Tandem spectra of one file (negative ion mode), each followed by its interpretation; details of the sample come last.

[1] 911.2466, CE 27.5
71.0138|0.059 C3H3O2-
72.9929|0.049 C2HO3-
85.0296|0.048 C4H5O2-
95.0138|0.048 C5H3O2-
99.0089|0.119 C4H3O3-
111.0090|0.273 C5H3O3-
113.0247|0.087 C5H5O3-
118.9588|0.029
123.0090|0.079
135.0455|0.049 C8H7O2-
138.0203|0.034
139.0037|0.427
140.0356|0.063
141.0196|0.954 C6H5O4-
153.0189|0.028
161.0247|0.129 C9H5O3-
199.0389|0.032
217.0511|0.038
255.1042|0.030
264.1185|0.026
285.0410|0.086 C15H9O6-
301.0361|0.075 C15H9O7-
303.0512|0.792 C15H11O7-
318.3205|0.034
378.7390|0.035
431.1108|0.138
458.1040|0.034
479.0843|1.000 C21H19O13-
480.0871|0.053
584.6880|0.029
What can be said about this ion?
Best ion formula, uncertain: C40H47O24-.

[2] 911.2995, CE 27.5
117.0349|0.025
119.0502|0.021
132.0219|0.284
133.0299|0.052 C8H5O2-
134.0376|0.256 C8H6O2-•
135.0452|0.029
149.0604|0.029
160.0168|1.000
161.0246|0.088 C9H5O3-
175.0403|0.868 C10H7O3-
193.0507|0.142 C10H9O4-
255.0296|0.020
487.1606|0.026
505.1703|0.028
681.2192|0.120 C35H37O14-
735.2509|0.023
791.2499|0.020
869.2878|0.059 C43H49O19- (C2H2O lost)
911.2969|0.287 C45H51O20- (precursor)
What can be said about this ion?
Best ion formula, uncertain: C45H51O20-.

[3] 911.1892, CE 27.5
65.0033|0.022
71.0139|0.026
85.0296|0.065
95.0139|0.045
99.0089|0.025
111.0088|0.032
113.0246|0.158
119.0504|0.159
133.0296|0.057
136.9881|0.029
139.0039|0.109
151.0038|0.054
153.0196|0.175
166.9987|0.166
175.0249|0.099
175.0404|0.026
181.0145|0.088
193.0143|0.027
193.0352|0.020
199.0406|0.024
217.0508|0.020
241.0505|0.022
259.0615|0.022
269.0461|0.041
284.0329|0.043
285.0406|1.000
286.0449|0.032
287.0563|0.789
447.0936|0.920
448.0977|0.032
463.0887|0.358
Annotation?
Low-mass fragments fit 113.0246 C5H5O3-, 85.0296 C4H5O2-.

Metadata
Study organism: Scutellaria barbata
Instrument: Q Exactive
Title: Reference metabolome of Scutellaria barbata, several tissues, redundant spectra removed
